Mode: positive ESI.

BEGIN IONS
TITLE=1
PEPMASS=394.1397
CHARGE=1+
304.800 50
323.082 999 C21H11N2O2+ (H9NO3 lost)
349.082 139 C19H13N2O5+ (C2H7N lost)
352.061 75
366.089 49
367.071 385
375.900 56
377.113 472 C21H17N2O5+ (NH3 lost)
377.316 80
378.824 41
END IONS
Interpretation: Tentative composition C21H20N3O5+. Estimated probability 0.55. tR 2841 s.

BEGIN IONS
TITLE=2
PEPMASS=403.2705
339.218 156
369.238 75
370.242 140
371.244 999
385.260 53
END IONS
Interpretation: Losses from the precursor: CH4O to 371.244. Formula candidates: C22H35N4O3+ (score 0.21, explains 62%). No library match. tR 2901 s.

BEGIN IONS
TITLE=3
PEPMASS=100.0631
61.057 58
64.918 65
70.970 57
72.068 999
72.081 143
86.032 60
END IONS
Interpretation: Losses from the precursor: CO to 72.068. No confident formula. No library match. tR 2737 s.

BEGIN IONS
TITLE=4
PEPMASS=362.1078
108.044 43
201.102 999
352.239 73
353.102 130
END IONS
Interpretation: Formula candidates: C18H21ClN3OS+ (score 0.14, explains 53%). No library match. tR 2763 s.

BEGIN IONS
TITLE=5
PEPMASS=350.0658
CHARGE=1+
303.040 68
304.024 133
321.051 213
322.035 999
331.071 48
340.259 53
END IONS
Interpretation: Losses from the precursor: C2H4 to 322.035, C2H6O to 304.024. No confident formula. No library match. tR 2713 s.

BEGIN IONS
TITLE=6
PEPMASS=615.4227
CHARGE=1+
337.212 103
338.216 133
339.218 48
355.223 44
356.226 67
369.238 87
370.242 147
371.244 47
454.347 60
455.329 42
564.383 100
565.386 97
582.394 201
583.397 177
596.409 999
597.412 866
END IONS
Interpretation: Tentative composition C31H57N4O8+. The selected precursor is its M+2 isotope peak. tR 2783 s.

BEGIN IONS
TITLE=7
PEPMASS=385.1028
175.003 47
313.097 56
334.727 42
350.066 49 C19H12NO6+ (H2O + NH3 lost)
353.207 53
356.055 74
367.092 152 C19H15N2O6+ (H2O lost)
368.076 999 C19H14NO7+ (NH3 lost)
375.293 70
END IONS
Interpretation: Tentative composition C19H17N2O7+. Estimated probability 0.61. tR 2638 s.
Ranked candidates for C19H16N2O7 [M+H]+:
NC(=O)C1=C(O)C2(O)C(=O)c3c(cc4cccc(O)c4c3O)CC2C(N)C1=O: 0.48
something else: 0.52

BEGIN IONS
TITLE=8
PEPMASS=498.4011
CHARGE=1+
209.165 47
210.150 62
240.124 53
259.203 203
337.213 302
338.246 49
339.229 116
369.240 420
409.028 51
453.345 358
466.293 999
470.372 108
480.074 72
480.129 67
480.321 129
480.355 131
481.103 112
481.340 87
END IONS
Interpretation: Losses from the precursor: C2H4 to 470.372, C2H7N to 453.345. No confident formula. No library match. tR 2553 s.

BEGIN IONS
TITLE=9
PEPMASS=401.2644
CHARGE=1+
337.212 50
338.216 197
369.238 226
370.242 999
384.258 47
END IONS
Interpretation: Tentative composition C20H37N2O6+. Some main peaks are unassigned, so the spectrum may be mixed. tR 2881 s.

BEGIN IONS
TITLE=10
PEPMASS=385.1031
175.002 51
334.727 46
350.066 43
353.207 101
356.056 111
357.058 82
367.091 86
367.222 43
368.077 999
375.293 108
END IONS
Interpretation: Losses from the precursor: NH3 to 368.077. Formula candidates: C16H18FN2O8+ (score 0.97, explains 48%). If right, neutral C16H17FN2O8, [M+H]+. Assuming C16H18FN2O8+: fragment formulas: 368.077 C16H15FNO8+, 367.091 C16H16FN2O7+, 350.066 C16H13FNO7+. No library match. tR 2575 s.

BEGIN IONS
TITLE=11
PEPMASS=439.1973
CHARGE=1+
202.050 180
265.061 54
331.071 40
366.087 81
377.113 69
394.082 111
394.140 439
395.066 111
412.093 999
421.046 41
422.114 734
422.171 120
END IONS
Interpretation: Losses from the precursor: NH3 to 422.171, C2H7N to 394.140. No confident formula. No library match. tR 2789 s.

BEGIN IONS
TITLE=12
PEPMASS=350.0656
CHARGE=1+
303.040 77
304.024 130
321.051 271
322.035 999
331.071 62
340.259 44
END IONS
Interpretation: Losses from the precursor: C2H4 to 322.035, C2H6O to 304.024. No confident formula. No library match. tR 2777 s.

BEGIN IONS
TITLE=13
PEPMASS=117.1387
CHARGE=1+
51.445 44
53.402 46
53.676 60
53.829 45
58.525 62
63.149 53
63.321 51
63.937 46
68.751 66
70.805 50
71.217 43
75.248 49
76.074 48
77.860 46
79.404 47
82.282 49
100.112 999 C6H14N+ (NH3 lost)
101.556 101
END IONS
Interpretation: Likely formula C6H16N2 ([M+H]+, ion C6H17N2+). Class: Organonitrogen compounds. Estimated probability 0.98. tR 2822 s.
Ranked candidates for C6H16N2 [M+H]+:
1,6-Hexanediamine, NCCCCCCN: 0.29
2-propan-2-ylpropane-1,3-diamine, CC(C)C(CN)CN: 0.07
N',N'-diethylethane-1,2-diamine, CCN(CC)CCN: 0.05
something else: 0.59

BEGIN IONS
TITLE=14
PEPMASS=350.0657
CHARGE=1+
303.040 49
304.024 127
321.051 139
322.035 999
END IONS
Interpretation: Losses from the precursor: C2H4 to 322.035, C2H6O to 304.024. No confident formula. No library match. tR 2979 s.

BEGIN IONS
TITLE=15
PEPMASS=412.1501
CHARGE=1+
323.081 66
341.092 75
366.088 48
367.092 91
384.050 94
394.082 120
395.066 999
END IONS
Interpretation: The ion is C21H22N3O6+. Some main peaks are unassigned, so the spectrum may be mixed. tR 2873 s.

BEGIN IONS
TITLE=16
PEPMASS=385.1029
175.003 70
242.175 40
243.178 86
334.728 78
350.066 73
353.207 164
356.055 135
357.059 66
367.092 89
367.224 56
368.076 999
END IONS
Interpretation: Losses from the precursor: NH3 to 368.076. Formula candidates: C14H22N2NaO7S+ (score 0.96, explains 47%). If right, neutral C14H22N2O7S, [M+Na]+. Assuming C14H22N2NaO7S+: main product ions: 368.076 C14H19NNaO7S+, 367.092 C14H20N2NaO6S+. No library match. tR 2926 s.

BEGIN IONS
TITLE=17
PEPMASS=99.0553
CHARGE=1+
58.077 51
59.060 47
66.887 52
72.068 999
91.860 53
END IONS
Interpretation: Tentative composition C4H7N2O+. Some main peaks are unassigned, so the spectrum may be mixed. tR 2892 s.

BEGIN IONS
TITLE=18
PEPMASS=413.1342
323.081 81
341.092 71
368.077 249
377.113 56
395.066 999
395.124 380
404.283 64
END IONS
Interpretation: Losses from the precursor: H2O to 395.124, C2H7N to 368.077. No confident formula. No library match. tR 2738 s.

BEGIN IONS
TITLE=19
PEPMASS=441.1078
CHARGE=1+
202.050 61 C11H8NO3+
395.066 192
412.093 156
413.077 999 C23H13N2O6+ (C2H4 lost)
422.113 126
441.108 312 C25H17N2O6+ (precursor)
END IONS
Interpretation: Tentative composition C25H17N2O6+. Estimated probability 0.54. tR 2840 s.
Ranked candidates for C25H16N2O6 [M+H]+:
CCOC(=O)c1ccc(N2C(=O)c3ccc(-c4nc5ccccc5c(=O)o4)cc3C2=O)cc1: 0.09
CCOC(=O)c1cccc(N2C(=O)c3ccc(-c4nc5ccccc5c(=O)o4)cc3C2=O)c1 (in silico): 0.04
something else: 0.87

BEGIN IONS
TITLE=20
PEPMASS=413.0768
323.081 80 C21H11N2O2+ (C2H2O4 lost)
341.092 74 C21H13N2O3+ (C2O3 lost)
368.077 129
395.066 999
395.124 171
413.077 454 C23H13N2O6+ (precursor)
END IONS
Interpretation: Likely formula C23H12N2O6 ([M+H]+, ion C23H13N2O6+). Estimated probability 0.74. tR 2823 s.

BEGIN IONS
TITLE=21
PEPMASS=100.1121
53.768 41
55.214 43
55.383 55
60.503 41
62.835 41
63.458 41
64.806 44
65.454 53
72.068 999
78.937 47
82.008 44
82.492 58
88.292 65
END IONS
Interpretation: The ion is C6H14N+. Some main peaks are unassigned, so the spectrum may be mixed. tR 2811 s.

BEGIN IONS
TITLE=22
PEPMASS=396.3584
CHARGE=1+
168.175 335 C11H22N+
184.170 201 C11H22NO+
185.201 110 C11H25N2+
209.165 272 C12H21N2O+
212.165 617 C12H22NO2+
227.176 151 C12H23N2O2+
295.238 183 C17H31N2O2+
310.285 73 C18H36N3O+ (C5H10O lost)
324.066 92
324.085 63
328.296 999 C18H38N3O2+ (C5H8 lost)
351.070 44
351.238 100
368.074 84
378.117 471
378.283 328
396.358 178 C23H46N3O2+ (precursor)
END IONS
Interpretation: Tentative composition C23H46N3O2+. Estimated probability 0.73. tR 2962 s.

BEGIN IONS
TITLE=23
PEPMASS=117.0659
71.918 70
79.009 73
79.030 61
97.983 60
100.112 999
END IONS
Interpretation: Likely formula C4H8N2O2 ([M+H]+, ion C4H9N2O2+). Some main peaks are unassigned, so the spectrum may be mixed. tR 2893 s.

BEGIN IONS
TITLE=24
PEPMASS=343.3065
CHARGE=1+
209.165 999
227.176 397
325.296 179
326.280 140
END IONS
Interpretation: The ion is C18H39N4O2+. Some main peaks are unassigned, so the spectrum may be mixed. tR 2798 s.

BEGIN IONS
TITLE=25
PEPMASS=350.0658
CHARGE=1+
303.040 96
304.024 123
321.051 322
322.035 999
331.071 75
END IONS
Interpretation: Tentative composition C19H12NO6+. May be an in-source fragment. Estimated probability 0.58. tR 2836 s.

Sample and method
Source given for the study: environmental samples
Acquired on: LTQ Orbitrap Velos Pro
Preparation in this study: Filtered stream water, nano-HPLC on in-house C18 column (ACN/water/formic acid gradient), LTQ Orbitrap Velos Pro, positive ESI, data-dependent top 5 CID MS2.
Microcosm type: biotic
Setting: East Elk stream
Health: hydraulic fracturing unimpacted
Treatment: DBNPA biocide
Material: stream water
Time: day 14
Study: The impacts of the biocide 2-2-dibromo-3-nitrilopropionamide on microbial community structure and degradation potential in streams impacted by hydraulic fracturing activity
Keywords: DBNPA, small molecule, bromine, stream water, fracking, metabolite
